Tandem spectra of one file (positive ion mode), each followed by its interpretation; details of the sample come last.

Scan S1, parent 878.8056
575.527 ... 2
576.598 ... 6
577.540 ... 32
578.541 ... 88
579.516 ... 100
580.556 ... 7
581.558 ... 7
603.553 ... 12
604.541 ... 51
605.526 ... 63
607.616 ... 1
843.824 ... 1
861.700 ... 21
Composition C55H106NO6+; not identified further. The selected precursor is its M+2 isotope peak. Retention time: 1690 s.

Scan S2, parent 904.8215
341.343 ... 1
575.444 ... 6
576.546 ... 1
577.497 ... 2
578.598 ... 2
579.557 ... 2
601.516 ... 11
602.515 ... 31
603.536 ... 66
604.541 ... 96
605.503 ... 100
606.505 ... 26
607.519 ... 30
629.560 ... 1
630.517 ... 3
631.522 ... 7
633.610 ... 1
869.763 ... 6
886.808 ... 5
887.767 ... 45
Ion formula probably C57H108NO6+. The selected precursor is its M+2 isotope peak. Estimated probability 0.80. Retention time: 1691 s.

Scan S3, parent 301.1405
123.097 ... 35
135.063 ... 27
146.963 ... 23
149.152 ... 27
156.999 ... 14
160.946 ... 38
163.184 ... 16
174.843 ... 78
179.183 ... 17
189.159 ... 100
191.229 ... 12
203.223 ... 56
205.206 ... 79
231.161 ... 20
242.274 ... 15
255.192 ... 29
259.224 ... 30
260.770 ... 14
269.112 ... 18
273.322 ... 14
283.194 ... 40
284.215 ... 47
Ion formula probably C16H22NaO4+. A better scan would help confirm this. Some main peaks are unassigned, so the spectrum may be mixed. Retention time: 1696 s.

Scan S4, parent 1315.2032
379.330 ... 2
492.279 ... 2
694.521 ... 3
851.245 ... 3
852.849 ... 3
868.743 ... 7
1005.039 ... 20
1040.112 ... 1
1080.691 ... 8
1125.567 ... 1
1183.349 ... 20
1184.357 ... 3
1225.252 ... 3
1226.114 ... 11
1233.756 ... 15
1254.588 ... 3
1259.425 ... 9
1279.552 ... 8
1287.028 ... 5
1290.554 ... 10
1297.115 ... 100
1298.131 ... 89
Composition C90H156NO4+; not identified further. Another ion of the same compound would help confirm this. Some main peaks are unassigned, so the spectrum may be mixed. Retention time: 1699 s.

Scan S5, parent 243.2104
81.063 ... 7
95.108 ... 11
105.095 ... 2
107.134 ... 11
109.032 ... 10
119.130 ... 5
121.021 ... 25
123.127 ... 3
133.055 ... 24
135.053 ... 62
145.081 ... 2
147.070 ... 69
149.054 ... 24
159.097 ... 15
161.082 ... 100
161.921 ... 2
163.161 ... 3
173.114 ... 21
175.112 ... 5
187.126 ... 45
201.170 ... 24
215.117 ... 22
Composition C18H27+; not identified further. A better scan would help confirm this. Some main peaks are unassigned, so the spectrum may be mixed. Retention time: 1700 s.

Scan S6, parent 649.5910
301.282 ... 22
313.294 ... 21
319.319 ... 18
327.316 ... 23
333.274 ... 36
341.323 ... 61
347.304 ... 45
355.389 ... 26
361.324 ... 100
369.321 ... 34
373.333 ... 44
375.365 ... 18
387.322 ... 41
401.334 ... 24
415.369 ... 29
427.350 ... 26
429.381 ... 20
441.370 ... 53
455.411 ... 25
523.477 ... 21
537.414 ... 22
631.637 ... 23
Ion formula probably C45H77O2+. A better scan would help confirm this. Some main peaks are unassigned, so the spectrum may be mixed. Retention time: 1702 s.

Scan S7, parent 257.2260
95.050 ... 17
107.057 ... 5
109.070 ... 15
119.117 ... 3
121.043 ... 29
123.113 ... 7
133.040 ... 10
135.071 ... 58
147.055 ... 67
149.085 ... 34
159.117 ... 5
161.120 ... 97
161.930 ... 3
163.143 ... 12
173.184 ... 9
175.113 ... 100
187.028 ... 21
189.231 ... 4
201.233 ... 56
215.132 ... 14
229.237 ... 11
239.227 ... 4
Composition C19H29+; not identified further. A better scan would help confirm this. Some main peaks are unassigned, so the spectrum may be mixed. Retention time: 1703 s.

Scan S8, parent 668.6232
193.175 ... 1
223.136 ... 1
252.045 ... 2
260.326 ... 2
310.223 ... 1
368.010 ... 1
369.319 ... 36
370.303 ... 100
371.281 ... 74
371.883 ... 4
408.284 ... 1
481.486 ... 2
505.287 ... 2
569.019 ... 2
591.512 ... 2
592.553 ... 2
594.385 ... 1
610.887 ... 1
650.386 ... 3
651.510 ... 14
Ion formula probably C45H80NO2+. The selected precursor is its M+2 isotope peak. Retention time: 1707 s.

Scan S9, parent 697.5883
95.085 ... 2
109.101 ... 2
121.101 ... 1
123.117 ... 2
133.102 ... 1
135.117 ... 3
147.117 ... 6 [C11H15+]
149.133 ... 3
161.132 ... 5 [C12H17+]
175.148 ... 3
189.163 ... 1
201.164 ... 1
215.179 ... 1
233.226 ... 1
243.210 ... 2
257.227 ... 1
259.243 ... 1
328.232 ... 1
329.245 ... 100 [C20H34NaO2+]
369.352 ... 14 [C27H45+]
697.590 ... 78 [precursor]
C47H78NaO2+; most likely C47H78O2 as [M+Na]+. No structure assigned. Class: Steroids and steroid derivatives. Estimated probability 0.95. Retention time: 1709 s.

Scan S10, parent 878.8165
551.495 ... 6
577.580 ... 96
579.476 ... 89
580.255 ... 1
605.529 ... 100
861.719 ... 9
Ion formula probably C55H108NO6+. Some main peaks are unassigned, so the spectrum may be mixed. Retention time: 1712 s.

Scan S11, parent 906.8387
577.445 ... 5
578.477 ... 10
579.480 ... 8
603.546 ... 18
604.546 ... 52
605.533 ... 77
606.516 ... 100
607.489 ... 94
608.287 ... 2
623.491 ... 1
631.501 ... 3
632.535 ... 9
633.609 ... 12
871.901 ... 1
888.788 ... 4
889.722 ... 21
Composition C57H110NO6+; not identified further. The selected precursor is its M+2 isotope peak. Retention time: 1712 s.

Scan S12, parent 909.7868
577.491 ... 1
599.499 ... 9 [C37H68NaO4+]
603.531 ... 8 [C37H72NaO4+]
604.579 ... 1
605.548 ... 13
606.602 ... 2
607.515 ... 1
608.563 ... 2
609.572 ... 1
625.549 ... 63
626.680 ... 9
627.530 ... 100 [C39H72NaO4+]
628.543 ... 11
631.538 ... 1
653.523 ... 11
654.539 ... 1
Ion formula probably C57H106NaO6+. Retention time: 1713 s.

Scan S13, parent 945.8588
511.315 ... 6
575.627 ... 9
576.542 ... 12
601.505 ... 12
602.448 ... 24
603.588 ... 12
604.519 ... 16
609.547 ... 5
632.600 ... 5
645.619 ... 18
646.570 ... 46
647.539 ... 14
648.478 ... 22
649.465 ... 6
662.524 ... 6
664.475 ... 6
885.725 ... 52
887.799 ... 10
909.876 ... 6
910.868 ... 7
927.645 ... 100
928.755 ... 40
Ion formula probably C59H113N2O6+. Another ion of the same compound would help confirm this. Some main peaks are unassigned, so the spectrum may be mixed. Retention time: 1716 s.

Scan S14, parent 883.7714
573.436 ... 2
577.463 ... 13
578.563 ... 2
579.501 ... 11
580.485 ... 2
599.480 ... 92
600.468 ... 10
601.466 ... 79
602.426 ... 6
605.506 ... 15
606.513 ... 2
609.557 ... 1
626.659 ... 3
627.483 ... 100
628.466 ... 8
Ion formula probably C55H104NaO6+. A better scan would help confirm this. Some main peaks are unassigned, so the spectrum may be mixed. Retention time: 1718 s.

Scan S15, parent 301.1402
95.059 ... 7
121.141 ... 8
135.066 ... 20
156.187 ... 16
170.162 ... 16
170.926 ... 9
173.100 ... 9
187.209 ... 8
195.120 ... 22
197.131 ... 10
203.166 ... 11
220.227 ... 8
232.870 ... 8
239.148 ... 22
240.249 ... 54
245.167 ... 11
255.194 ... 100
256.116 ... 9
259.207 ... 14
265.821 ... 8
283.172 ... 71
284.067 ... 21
Ion formula probably C16H22NaO4+. A better scan would help confirm this. Some main peaks are unassigned, so the spectrum may be mixed. Retention time: 1718 s.

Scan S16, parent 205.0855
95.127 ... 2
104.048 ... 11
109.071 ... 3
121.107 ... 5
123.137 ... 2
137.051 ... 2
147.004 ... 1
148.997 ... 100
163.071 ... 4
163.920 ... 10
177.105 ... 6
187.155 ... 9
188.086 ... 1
Composition C12H13O3+; not identified further. A better scan would help confirm this. Some main peaks are unassigned, so the spectrum may be mixed. Retention time: 1720 s.

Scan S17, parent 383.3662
95.085 ... 4 [C7H11+]
109.101 ... 7 [C8H13+]
123.117 ... 3 [C9H15+]
135.117 ... 10 [C10H15+]
147.117 ... 13 [C11H15+]
149.133 ... 6 [C11H17+]
161.133 ... 12 [C12H17+]
163.148 ... 3 [C12H19+]
175.148 ... 6 [C13H19+]
189.164 ... 4 [C14H21+]
203.180 ... 5 [C15H23+]
215.180 ... 5 [C16H23+]
217.196 ... 3 [C16H25+]
229.195 ... 3 [C17H25+]
243.211 ... 6 [C18H27+]
247.242 ... 3 [C18H31+]
257.227 ... 4 [C19H29+]
273.258 ... 5 [C20H33+]
287.274 ... 3 [C21H35+ (C7H12 lost)]
301.289 ... 4 [C22H37+ (C6H10 lost)]
327.079 ... 5
383.366 ... 100 [precursor]
Ion formula probably C28H47+. Class: Steroids and steroid derivatives. A better scan would help confirm this. Estimated probability 0.88. Retention time: 1720 s.
Candidates, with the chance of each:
- 0.30 Campesterol, CC(C)C(C)CCC(C)C1CCC2C3CC=C4CC(O)CCC4(C)C3CCC12C as [M+H-H2O]+
- 0.03 6alpha-hydroxycampestanol, CC(C)C(C)CCC(C)C1CCC2C3CC(O)C4CC(O)CCC4(C)C3CCC12C as [M+H-2H2O]+
- 0.67 not listed

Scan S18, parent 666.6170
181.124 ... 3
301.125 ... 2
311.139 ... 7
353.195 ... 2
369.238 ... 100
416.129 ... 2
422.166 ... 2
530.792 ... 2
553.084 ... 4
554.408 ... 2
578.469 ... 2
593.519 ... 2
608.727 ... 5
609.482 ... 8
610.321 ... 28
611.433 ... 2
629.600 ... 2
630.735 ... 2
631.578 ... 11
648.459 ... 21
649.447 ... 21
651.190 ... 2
Ion formula probably C45H80NO2+. A better scan would help confirm this. Some main peaks are unassigned, so the spectrum may be mixed. Retention time: 1727 s.

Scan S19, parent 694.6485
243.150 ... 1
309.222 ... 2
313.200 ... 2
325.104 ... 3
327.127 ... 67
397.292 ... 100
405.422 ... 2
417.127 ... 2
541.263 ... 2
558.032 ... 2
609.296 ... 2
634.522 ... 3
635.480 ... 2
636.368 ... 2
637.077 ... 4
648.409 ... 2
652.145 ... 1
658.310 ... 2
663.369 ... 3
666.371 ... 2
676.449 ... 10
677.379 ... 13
Ion formula probably C47H84NO2+. A better scan would help confirm this. Some main peaks are unassigned, so the spectrum may be mixed. Retention time: 1729 s.

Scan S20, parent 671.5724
95.085 ... 1
109.101 ... 2
121.101 ... 1
123.117 ... 1
133.101 ... 1
135.117 ... 2
147.117 ... 4 [C11H15+]
149.132 ... 3
161.133 ... 5 [C12H17+]
175.148 ... 2
203.181 ... 1
215.179 ... 1
233.226 ... 1
243.211 ... 1
303.230 ... 88 [C18H32NaO2+]
369.352 ... 13 [C27H45+]
671.574 ... 100 [precursor]
Tentatively the lipid CE 18:2 (C45H76O2, [M+Na]+). Estimated probability 0.58. Retention time: 1730 s.

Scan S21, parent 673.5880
95.085 ... 1
109.101 ... 1
135.117 ... 1
147.117 ... 2
149.133 ... 1
161.133 ... 2
175.148 ... 1
243.211 ... 1
305.246 ... 60 [C18H34NaO2+]
306.250 ... 1
369.352 ... 11 [C27H45+]
673.590 ... 100 [precursor]
C45H78NaO2+; most likely C45H78O2 as [M+Na]+. No structure assigned. Class: Steroids and steroid derivatives. Estimated probability 0.81. Retention time: 1737 s.

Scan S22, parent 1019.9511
95.085 ... 11 [C7H11+]
107.086 ... 4 [C8H11+]
109.101 ... 10 [C8H13+]
121.101 ... 6 [C9H13+]
123.117 ... 6 [C9H15+]
135.117 ... 8 [C10H15+]
147.117 ... 11 [C11H15+]
149.132 ... 10 [C11H17+]
161.133 ... 10 [C12H17+]
163.148 ... 5 [C12H19+]
175.148 ... 7 [C13H19+]
233.226 ... 4 [C17H29+]
243.211 ... 5 [C18H27+]
259.242 ... 6 [C19H31+]
367.334 ... 5
369.352 ... 40 [C27H45+]
663.606 ... 5 [C46H79O2+]
689.620 ... 7
697.667 ... 5 [C51H85+]
737.697 ... 11 [C54H89+]
743.673 ... 7 [C52H87O2+]
1019.952 ... 100 [precursor]
Ion formula probably C72H123O2+. Estimated probability 0.59. Retention time: 1739 s.
Candidates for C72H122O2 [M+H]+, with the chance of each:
- 0.40 CC(C)CCCC(C)C1CCC2C3CC=C4CC(CCCCCCCCC=CCCCCCCCC(=O)OC5CCC6(C)C(=CCC7C6CCC6(C)C(C(C)CCCC(C)C)CCC76)C5)CCC4(C)C3CCC12C
- 0.60 not listed

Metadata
Source: Homo sapiens
Mass spectrometer: LTQ Velos ETD
Study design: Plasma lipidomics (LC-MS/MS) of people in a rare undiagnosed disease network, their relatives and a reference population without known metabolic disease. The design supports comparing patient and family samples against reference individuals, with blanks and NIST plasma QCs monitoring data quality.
This injection: method: LC-MS/MS lipidomics positive mode; clinical group: undiagnosed disease network participant (proband or relative); material: blood plasma
Project: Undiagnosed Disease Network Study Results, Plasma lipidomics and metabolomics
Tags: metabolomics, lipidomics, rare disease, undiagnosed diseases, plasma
